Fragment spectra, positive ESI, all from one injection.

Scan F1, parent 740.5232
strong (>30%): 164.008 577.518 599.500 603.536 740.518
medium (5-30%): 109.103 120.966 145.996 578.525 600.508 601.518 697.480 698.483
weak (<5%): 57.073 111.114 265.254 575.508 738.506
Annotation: Ion formula C41H75NO8P+; adduct and structure open. Likely class: Glycerophospholipids. This scan alone may not settle the call. It comes off at 9.3 min.

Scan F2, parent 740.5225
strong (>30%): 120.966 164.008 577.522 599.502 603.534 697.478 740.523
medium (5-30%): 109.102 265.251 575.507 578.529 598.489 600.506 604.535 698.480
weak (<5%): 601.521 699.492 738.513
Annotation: Main product ions: 697.478 C37H71NaO8P+, 164.008 C2H8NNaO4P+. Ion C39H76NNaO8P+, likely [M+Na]+ of C39H76NO8P; structure open. Likely class: Glycerophospholipids. It comes off at 9.2 min.

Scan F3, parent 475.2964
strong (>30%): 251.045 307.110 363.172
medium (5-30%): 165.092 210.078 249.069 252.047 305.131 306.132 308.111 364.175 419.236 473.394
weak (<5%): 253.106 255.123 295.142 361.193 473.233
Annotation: Ion C28H44O4P+, likely [M+H]+ of C28H43O4P; structure open. Likely class: Organic phosphoric acids and derivatives. It comes off at 9.8 min.
Ranked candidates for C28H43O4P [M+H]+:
  bis(2,4-ditert-butylphenyl) hydrogen phosphate, CC(C)(C)c1ccc(OP(=O)(O)Oc2ccc(C(C)(C)C)cc2C(C)(C)C)c(C(C)(C)C)c1, p=30%
  bis(2,6-ditert-butylphenyl) hydrogen phosphate, CC(C)(C)c1cccc(C(C)(C)C)c1OP(=O)(O)Oc1c(C(C)(C)C)cccc1C(C)(C)C, p=7%
  CC(C)(C)CC(C)(C)c1ccc(OP(=O)(O)Oc2ccc(C(C)(C)CC(C)(C)C)cc2)cc1, p=4%
  bis(3,5-ditert-butylphenyl) hydrogen phosphate, CC(C)(C)c1cc(OP(=O)(O)Oc2cc(C(C)(C)C)cc(C(C)(C)C)c2)cc(C(C)(C)C)c1, p=3%
  something else, p=56%

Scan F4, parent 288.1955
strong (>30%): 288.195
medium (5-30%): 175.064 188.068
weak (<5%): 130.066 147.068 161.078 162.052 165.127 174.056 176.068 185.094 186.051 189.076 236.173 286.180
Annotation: Ion formula C18H26NO2+; adduct and structure open. Likely class: Quinolines and derivatives. This scan alone may not settle the call. It comes off at 9.2 min.

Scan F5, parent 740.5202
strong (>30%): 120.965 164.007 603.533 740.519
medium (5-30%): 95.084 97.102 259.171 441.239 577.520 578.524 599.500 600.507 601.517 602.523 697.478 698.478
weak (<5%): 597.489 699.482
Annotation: Main product ions: 697.478 C37H71NaO8P+, 603.533 C37H72NaO4+, 599.500 C37H68NaO4+, 577.520 C37H69O4+, 441.239 C21H39NaO6P+, 164.007 C2H8NNaO4P+. Ion C39H76NNaO8P+, likely [M+Na]+ of C39H76NO8P; structure open. Likely class: Glycerophospholipids. It comes off at 9.3 min.

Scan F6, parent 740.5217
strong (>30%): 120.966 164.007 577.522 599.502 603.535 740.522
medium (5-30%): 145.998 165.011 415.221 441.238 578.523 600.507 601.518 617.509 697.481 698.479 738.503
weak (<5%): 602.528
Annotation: Fragment formulas: 697.481 C37H71NaO8P+, 617.509 C37H70NaO5+, 602.528 C35H73NO4P+, 441.238 C21H39NaO6P+, 164.007 C2H8NNaO4P+, 145.998 C2H6NNaO3P+. Ion C39H76NNaO8P+, likely [M+Na]+ of C39H76NO8P; structure open. Likely class: Glycerophospholipids. It comes off at 9.3 min.

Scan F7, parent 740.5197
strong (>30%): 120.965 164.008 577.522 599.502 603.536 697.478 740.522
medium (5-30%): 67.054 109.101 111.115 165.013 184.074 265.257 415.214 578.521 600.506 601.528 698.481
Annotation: Fragment formulas: 697.478 C37H71NaO8P+, 601.528 C36H74O4P+, 599.502 C37H68NaO4+, 577.522 C37H69O4+, 164.008 C2H8NNaO4P+, 67.054 C5H7+. Tentative composition C39H76NNaO8P+. Likely class: Glycerophospholipids. It comes off at 9.4 min.

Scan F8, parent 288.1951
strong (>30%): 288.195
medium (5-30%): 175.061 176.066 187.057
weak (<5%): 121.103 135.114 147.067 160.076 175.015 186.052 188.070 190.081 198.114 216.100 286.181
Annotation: Ion formula C18H26NO2+; adduct and structure open. This scan alone may not settle the call. It comes off at 9.6 min.

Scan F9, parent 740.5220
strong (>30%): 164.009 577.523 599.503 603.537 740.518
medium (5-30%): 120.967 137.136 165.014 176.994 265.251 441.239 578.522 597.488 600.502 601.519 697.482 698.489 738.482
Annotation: Probably PE 36:4, C41H74NO8P, as [M+H]+. This scan alone may not settle the call. It comes off at 9.5 min.

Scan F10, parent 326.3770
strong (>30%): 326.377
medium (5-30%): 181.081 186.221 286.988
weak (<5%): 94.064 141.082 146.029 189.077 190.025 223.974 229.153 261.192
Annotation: Tentatively Didecyl-dimethylammonium, CCCCCCCCCC[N+](C)(C)CCCCCCCCCC or a related isomer (C22H48N, [M]+). Likely class: Organonitrogen compounds. It comes off at 9.8 min.
Ranked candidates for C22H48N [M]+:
  Didecyl-dimethylammonium, CCCCCCCCCC[N+](C)(C)CCCCCCCCCC, p=56%
  something else, p=44%

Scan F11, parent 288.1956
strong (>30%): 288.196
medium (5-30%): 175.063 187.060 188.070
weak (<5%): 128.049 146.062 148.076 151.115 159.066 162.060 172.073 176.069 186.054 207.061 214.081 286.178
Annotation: Ion formula C18H26NO2+; adduct and structure open. This scan alone may not settle the call. It comes off at 9.2 min.

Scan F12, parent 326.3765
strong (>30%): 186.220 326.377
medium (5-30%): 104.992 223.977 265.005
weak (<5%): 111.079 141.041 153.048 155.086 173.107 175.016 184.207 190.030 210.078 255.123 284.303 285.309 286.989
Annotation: Tentatively Didecyl-dimethylammonium, CCCCCCCCCC[N+](C)(C)CCCCCCCCCC or a related isomer (C22H48N, [M]+). It comes off at 9.3 min.

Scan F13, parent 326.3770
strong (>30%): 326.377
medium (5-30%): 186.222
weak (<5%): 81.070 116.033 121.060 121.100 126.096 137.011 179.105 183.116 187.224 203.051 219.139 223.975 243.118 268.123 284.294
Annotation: Tentatively Didecyl-dimethylammonium, CCCCCCCCCC[N+](C)(C)CCCCCCCCCC or a related isomer (C22H48N, [M]+). It comes off at 9.5 min.

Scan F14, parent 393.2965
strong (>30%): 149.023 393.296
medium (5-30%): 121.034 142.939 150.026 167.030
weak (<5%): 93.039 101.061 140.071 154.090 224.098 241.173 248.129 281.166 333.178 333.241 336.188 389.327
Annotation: Ion formula C22H42NaO4+; adduct and structure open. This scan alone may not settle the call. It comes off at 9.8 min.

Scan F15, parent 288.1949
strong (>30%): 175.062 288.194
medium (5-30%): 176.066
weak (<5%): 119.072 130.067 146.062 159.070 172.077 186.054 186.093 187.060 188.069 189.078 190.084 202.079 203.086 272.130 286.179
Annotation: Ion formula C18H26NO2+; adduct and structure open. This scan alone may not settle the call. It comes off at 9.8 min.

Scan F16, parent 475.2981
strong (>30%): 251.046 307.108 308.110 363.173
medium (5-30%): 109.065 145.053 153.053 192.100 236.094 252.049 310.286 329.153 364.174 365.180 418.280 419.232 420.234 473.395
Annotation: Fragment formulas: 363.173 C20H28O4P+, 307.108 C16H20O4P+. Tentatively bis(2,4-ditert-butylphenyl) hydrogen phosphate, CC(C)(C)c1ccc(OP(=O)(O)Oc2ccc(C(C)(C)C)cc2C(C)(C)C)c(C(C)(C)C)c1 (C28H43O4P, [M+H]+). It comes off at 9.8 min.
Ranked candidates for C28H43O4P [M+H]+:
  bis(2,4-ditert-butylphenyl) hydrogen phosphate, CC(C)(C)c1ccc(OP(=O)(O)Oc2ccc(C(C)(C)C)cc2C(C)(C)C)c(C(C)(C)C)c1, p=62%
  something else, p=38%

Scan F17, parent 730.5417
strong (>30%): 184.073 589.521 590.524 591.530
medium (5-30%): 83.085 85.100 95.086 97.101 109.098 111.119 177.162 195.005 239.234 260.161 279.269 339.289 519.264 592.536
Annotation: Tentative composition C40H77NO8P+. Likely class: Glycerophospholipids. This scan alone may not settle the call. It comes off at 9.6 min.

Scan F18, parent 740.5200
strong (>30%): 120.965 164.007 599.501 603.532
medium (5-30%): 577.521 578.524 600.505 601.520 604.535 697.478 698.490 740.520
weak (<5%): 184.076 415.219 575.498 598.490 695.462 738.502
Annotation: Fragments: 603.532 C37H72NaO4+, 599.501 C37H68NaO4+, 577.521 C37H69O4+, 164.007 C2H8NNaO4P+. Ion C39H76NNaO8P+, likely [M+Na]+ of C39H76NO8P; structure open. Likely class: Glycerophospholipids. It comes off at 9.6 min.

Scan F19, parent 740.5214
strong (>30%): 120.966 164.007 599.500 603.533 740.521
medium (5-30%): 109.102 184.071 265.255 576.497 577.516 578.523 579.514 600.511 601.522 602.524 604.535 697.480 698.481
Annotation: Assigned ions: 603.533 C37H72NaO4+, 599.500 C37H68NaO4+, 164.007 C2H8NNaO4P+. Tentative composition C39H76NNaO8P+. Likely class: Glycerophospholipids. It comes off at 9.5 min.

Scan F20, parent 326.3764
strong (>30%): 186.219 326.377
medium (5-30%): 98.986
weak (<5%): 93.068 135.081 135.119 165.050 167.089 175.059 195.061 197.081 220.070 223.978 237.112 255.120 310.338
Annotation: Tentative composition C22H48N+. It comes off at 9.5 min.

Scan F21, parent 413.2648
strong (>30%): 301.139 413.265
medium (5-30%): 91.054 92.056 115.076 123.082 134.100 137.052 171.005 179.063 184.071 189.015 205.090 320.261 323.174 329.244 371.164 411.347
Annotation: Assigned ions: 301.139 C16H22NaO4+, 189.015 C8H6NaO4+, 115.076 C6H11O2+, 91.054 C7H7+. Tentatively Diisooctyl phthalate, CC(C)CCCCCOC(=O)c1ccccc1C(=O)OCCCCCC(C)C or a related isomer (C24H38O4, [M+Na]+). It comes off at 9.8 min.

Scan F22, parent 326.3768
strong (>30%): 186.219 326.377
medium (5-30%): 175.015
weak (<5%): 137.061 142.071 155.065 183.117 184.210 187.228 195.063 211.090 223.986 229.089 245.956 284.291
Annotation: Ion formula C22H48N+; adduct and structure open. It comes off at 9.5 min.

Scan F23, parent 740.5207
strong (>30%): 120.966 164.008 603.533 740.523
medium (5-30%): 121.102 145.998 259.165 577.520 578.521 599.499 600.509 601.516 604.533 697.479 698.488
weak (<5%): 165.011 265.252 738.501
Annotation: Fragment formulas: 697.479 C37H71NaO8P+, 603.533 C37H72NaO4+, 601.516 C37H70NaO4+, 599.499 C37H68NaO4+, 577.520 C37H69O4+, 164.008 C2H8NNaO4P+. Ion C39H76NNaO8P+, likely [M+Na]+ of C39H76NO8P; structure open. Likely class: Glycerophospholipids. It comes off at 9.5 min.

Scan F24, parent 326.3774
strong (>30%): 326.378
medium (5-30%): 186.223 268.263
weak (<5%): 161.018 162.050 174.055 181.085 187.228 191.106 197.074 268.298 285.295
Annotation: Tentative composition C22H48N+. It comes off at 9.2 min.

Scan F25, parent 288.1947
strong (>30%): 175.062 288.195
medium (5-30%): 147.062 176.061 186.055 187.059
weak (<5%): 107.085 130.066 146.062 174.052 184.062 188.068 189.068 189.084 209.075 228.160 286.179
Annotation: Ion formula C18H26NO2+; adduct and structure open. This scan alone may not settle the call. It comes off at 9.5 min.

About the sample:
Source: Pseudomonas aeruginosa
MS platform: impact
Strain: PAO1
Setting: static 24-well plate, 37 C
Porcine gastric mucin % w/v: 1
Time: 72 h
Medium: Cordwell artificial sputum medium
Study: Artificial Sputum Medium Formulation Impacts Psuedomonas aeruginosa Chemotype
Keywords: artificial sputum medium, ASM, Biofilm
Accession: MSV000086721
